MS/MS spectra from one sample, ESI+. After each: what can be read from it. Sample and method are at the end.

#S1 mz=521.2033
**Dominant (> 70 %)** 231.077 [C12H11N2O3+], 263.139 [C14H19N2O3+]
**Major (30–70 %)** 213.066 [C12H9N2O2+], 259.072 [C13H11N2O4+], 338.114 [C18H16N3O4+]
**Minor (10–30 %)** 196.061 [C9H10NO4+], 343.129 [C18H19N2O5+]
**Trace (≤ 10 %)** 161.071 [C9H9N2O+], 214.069, 232.080, 241.061 [C13H9N2O3+], 260.075, 264.143, 279.113 [C17H15N2O2+], 307.108, 339.117, 356.125 [C18H18N3O5+]
Best ion formula, uncertain: C27H29N4O7+. Confidence 0.58. Elutes at 4.7 min.

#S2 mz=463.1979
**Dominant (> 70 %)** 263.139 [C14H19N2O3+]
**Major (30–70 %)** 173.071 [C10H9N2O+], 201.066 [C11H9N2O2+]
**Trace (≤ 10 %)** 202.070, 217.134 [C13H17N2O+], 264.143, 280.145, 298.119 [C16H16N3O3+], 318.124
C25H27N4O5+; most likely C25H26N4O5 as [M+H]+. No structure assigned. Confidence 0.81. Elutes at 4.7 min.

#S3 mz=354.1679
**Dominant (> 70 %)** 354.168 [C19H25NNaO4+ (precursor)]
**Major (30–70 %)** 324.158 [C18H23NNaO3+]
**Trace (≤ 10 %)** 123.080, 172.040 [C10H6NO2+], 185.045 [C9H8NNaO2+•], 307.054, 308.057, 325.161, 335.049, 336.052
Best ion formula, uncertain: C19H25NNaO4+. Confidence 0.87. Elutes at 4.7 min.
Chance of each structure for C19H25NO4 [M+Na]+: Neopynamin, CC(C)=CC1C(C(=O)OCN2C(=O)C3=C(CCCC3)C2=O)C1(C)C: 0.10; other: 0.90

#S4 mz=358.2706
**Dominant (> 70 %)** 238.217 [C15H28NO+]
**Major (30–70 %)** 129.102 [C6H13N2O+], 301.249 [C16H33N2O3+], 358.271 [C18H36N3O4+ (precursor)]
**Minor (10–30 %)** 130.087 [C6H12NO2+], 147.113 [C6H15N2O2+], 204.135 [C8H18N3O3+]
**Trace (≤ 10 %)** 123.081 [C8H11O+], 141.102 [C7H13N2O+], 169.086, 186.124 [C8H16N3O2+], 239.221, 302.252, 311.233, 323.233 [C18H31N2O3+], 331.166, 340.260 [C18H34N3O3+]
C18H36N3O4+; most likely C18H35N3O4 as [M+H]+. No structure assigned. Confidence 0.81. Elutes at 4.7 min.

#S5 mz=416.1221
**Dominant (> 70 %)** 416.122 [C21H19N3NaO5+ (precursor)]
**Major (30–70 %)** 357.085
**Minor (10–30 %)** 328.106 [C18H15N3NaO2+], 374.112 [C19H17N3NaO4+]
**Trace (≤ 10 %)** 283.108, 301.095 [C17H14N2NaO2+], 313.095 [C18H14N2NaO2+], 329.090, 356.102, 358.089, 372.134, 375.115
C21H19N3NaO5+; most likely C21H19N3O5 as [M+Na]+. No structure assigned. Another ion of the same compound would help confirm this. Confidence 0.79. Elutes at 4.7 min.

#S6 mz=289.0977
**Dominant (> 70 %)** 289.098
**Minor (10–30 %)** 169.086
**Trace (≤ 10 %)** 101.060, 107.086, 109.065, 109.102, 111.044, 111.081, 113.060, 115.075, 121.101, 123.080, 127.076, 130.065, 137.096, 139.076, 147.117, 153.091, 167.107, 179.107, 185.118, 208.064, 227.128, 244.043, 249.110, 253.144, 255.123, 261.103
Losses from the precursor: CO to 261.103. Low-mass fragments fit 147.117 C11H15+, 137.096 C9H13O+, 130.065 C9H8N+, 123.080 C8H11O+, 121.101 C9H13+, 111.081 C7H11O+, 111.044 C6H7O2+, 109.102 C8H13+, 109.065 C7H9O+, 107.086 C8H11+. No confident formula. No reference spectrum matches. Elutes at 4.7 min.

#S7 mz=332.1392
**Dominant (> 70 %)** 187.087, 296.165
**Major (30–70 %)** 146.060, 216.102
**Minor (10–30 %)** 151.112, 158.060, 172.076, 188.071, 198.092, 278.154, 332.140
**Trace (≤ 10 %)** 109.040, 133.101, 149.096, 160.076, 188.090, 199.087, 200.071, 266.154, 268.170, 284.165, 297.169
Low-mass fragments fit 151.112 C10H15O+, 149.096 C10H13O+, 109.040 C5H5N2O+. No confident formula. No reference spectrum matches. Elutes at 4.8 min.

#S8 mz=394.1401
**Dominant (> 70 %)** 289.098 [C18H13N2O2+]
**Major (30–70 %)** 237.103 [C15H13N2O+], 317.093 [C19H13N2O3+]
**Minor (10–30 %)** 247.087 [C16H11N2O+], 273.103 [C18H13N2O+], 279.113 [C17H15N2O2+], 290.101, 335.103 [C19H15N2O4+]
**Trace (≤ 10 %)** 146.060 [C9H8NO+], 173.071 [C10H9N2O+], 174.055 [C10H8NO2+], 202.050 [C11H8NO3+], 215.082, 238.106, 261.088 [C13H13N2O4+], 275.082 [C17H11N2O2+], 316.109, 318.096, 352.130 [C19H18N3O4+]
C21H20N3O5+; most likely C21H19N3O5 as [M+H]+. No structure assigned. Class: Carboxylic acids and derivatives. Confidence 0.85. Elutes at 4.8 min.

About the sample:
Species: Streptomyces sp.
Mass spectrometer: Q Exactive
Preparation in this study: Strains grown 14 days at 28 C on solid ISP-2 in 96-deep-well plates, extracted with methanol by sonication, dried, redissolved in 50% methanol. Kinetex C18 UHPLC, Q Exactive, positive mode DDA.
Sample metadata: material: culture extract; time: 14 days; medium: ISP-2 agar; extract: methanol; method: C18 reversed phase, positive mode DDA, Q Exactive
Title: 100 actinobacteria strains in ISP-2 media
